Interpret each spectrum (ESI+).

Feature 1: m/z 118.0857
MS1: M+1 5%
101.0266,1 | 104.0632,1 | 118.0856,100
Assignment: Composition C5H12NO2+; not identified further. This scan alone may not settle the call. It comes off at 4 s. Collision energy 7.

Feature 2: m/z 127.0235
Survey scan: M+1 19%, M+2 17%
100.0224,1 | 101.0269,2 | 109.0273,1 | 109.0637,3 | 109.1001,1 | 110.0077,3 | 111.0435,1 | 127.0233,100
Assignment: Unknown. It comes off at 60 s. Collision energy 7.7.

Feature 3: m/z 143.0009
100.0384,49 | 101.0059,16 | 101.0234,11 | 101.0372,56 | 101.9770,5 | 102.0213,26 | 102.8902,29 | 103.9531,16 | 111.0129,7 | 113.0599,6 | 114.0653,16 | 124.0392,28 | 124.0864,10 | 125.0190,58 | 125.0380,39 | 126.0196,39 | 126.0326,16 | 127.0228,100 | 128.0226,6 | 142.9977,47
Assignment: Not annotated. It comes off at 61 s. Collision energy 9.

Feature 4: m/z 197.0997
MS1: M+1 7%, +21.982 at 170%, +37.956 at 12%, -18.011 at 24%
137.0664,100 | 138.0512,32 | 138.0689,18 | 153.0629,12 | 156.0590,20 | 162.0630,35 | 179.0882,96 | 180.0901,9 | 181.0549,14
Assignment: Composition C6H14N4NaO2+; not identified further. This scan alone may not settle the call. It comes off at 70 s. Collision energy 13.3.

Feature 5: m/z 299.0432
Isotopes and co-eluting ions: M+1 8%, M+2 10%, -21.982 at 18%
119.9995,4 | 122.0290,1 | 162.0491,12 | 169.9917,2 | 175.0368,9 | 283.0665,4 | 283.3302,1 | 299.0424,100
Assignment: Composition C8H17KN2NaO4S+; not identified further. This ion alone may not settle the call. It comes off at 74 s. Collision energy 21.

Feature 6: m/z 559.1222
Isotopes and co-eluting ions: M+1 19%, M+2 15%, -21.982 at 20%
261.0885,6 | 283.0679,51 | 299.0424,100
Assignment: Not annotated. It comes off at 77 s. Collision energy 42.

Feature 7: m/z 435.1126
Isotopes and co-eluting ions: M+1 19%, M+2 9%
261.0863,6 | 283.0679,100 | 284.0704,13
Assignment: Tentative formulas, best first: C18H19N4O9+, score 0.50. It comes off at 78 s. Collision energy 32.

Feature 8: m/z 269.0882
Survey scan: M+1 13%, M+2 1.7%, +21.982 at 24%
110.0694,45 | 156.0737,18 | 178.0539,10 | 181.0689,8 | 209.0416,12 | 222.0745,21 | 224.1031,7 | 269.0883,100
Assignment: Composition C13H14N2NaO3+; not identified further. This scan alone may not settle the call. It comes off at 81 s. Collision energy 19.

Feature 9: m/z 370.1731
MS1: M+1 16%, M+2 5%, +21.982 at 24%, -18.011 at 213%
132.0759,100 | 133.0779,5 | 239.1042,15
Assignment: Tentative formulas, best first: C20H24N3O4+, score 0.09. It comes off at 81 s. Collision energy 27.

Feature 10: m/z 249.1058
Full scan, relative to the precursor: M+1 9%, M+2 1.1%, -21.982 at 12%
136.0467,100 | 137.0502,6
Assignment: Ion formula probably C8H14N6NaO2+. Confidence 0.62. It comes off at 81 s. Collision energy 17.
Peak formulas, by exact mass: m/z 136.0467 C4H7N3NaO+ (C4H7N3O lost)

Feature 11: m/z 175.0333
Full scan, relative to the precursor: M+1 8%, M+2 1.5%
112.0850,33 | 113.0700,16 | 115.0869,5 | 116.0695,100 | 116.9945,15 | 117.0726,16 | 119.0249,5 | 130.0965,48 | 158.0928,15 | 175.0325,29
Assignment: No annotation. It comes off at 84 s. Collision energy 12.

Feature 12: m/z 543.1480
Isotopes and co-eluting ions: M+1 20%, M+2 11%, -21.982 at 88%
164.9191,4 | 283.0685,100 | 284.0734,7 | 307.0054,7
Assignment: Unassigned. It comes off at 84 s. Collision energy 41.

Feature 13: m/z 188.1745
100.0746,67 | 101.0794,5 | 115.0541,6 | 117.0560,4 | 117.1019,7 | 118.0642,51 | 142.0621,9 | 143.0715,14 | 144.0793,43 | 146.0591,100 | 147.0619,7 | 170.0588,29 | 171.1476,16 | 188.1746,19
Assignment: Ion formula probably C9H22N3O+. This spectrum alone may not be enough to confirm it. Some main peaks are unassigned, so the spectrum may be mixed. The spectrum may be mixed. It comes off at 90 s. Collision energy 13.

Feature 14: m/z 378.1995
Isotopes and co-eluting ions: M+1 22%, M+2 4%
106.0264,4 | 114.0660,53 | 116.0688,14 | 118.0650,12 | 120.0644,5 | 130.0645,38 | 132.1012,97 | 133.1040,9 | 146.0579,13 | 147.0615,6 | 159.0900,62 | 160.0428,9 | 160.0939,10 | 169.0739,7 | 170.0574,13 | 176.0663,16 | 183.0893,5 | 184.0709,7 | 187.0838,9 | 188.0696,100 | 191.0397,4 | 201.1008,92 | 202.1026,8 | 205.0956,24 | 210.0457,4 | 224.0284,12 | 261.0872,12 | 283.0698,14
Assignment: Low-mass fragments fit 132.1012 C6H14NO2+, 130.0645 C9H8N+, 120.0644 C4H10NO3+, 118.0650 C8H8N+. Commonly read as 130.0645 (indole methylene), though other structures fit. It comes off at 91 s. Collision energy 28.

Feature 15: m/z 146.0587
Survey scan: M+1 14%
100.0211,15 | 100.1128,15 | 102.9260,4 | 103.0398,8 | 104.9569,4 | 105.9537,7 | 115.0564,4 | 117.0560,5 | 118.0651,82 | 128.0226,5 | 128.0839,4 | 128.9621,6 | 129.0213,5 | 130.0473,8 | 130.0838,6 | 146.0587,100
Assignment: Composition C9H8NO+; not identified further. This scan alone may not settle the call. Confidence 0.98. It comes off at 104 s. Collision energy 9.
Peak formulas, by exact mass: m/z 118.0651 C8H8N+ (CO lost); m/z 146.0587 precursor

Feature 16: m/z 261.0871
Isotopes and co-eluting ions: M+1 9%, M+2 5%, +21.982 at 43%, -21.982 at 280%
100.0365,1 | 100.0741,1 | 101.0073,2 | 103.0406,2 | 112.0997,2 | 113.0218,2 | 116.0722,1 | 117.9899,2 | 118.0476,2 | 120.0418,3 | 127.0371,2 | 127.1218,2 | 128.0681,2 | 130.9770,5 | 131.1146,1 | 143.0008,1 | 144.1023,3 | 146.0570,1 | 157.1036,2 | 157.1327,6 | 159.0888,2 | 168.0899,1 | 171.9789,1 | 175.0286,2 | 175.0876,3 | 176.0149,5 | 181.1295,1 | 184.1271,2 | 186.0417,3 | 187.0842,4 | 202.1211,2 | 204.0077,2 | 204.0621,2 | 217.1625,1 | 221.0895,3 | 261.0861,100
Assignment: [M+Na]+ of C8H18N2O4S, probably 4-(2-Hydroxyethyl)-1-piperazineethanesulfonic acid, O=S(=O)(O)CCN1CCN(CCO)CC1. Likely class: Diazinanes. This ion alone may not settle the call. Confidence 0.77. It comes off at 107 s. Collision energy 18.
Peak formulas, by exact mass: m/z 100.0365 C2H7NNaO2+ (C6H11NO2S lost); m/z 100.0741 C5H10NO+ (C3H8NNaO3S lost); m/z 103.0406 C7H5N+•; m/z 113.0218 C5H5O3+ (C3H13N2NaOS lost); m/z 127.1218 C7H15N2+ (CH3NaO4S lost); m/z 128.0681 C4H11NNaO2+ (C4H7NO2S lost); m/z 130.9770 C2H4NaO3S+ (C6H14N2O lost); m/z 157.1327 C8H17N2O+ (piece *CCN1CCN(CCO)CC1); m/z 181.1295 C8H18N2NaO+ (SO3 lost); m/z 261.0861 precursor

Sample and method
Sample origin: Homo sapiens
Mass spectrometer: Agilent 6550 QTOF
Material: follicular fluid
Clinical group: unexplained infertility
Method: RPLC positive mode
Sample: sample source: Follicular fluid; fertility status: UI
Dataset: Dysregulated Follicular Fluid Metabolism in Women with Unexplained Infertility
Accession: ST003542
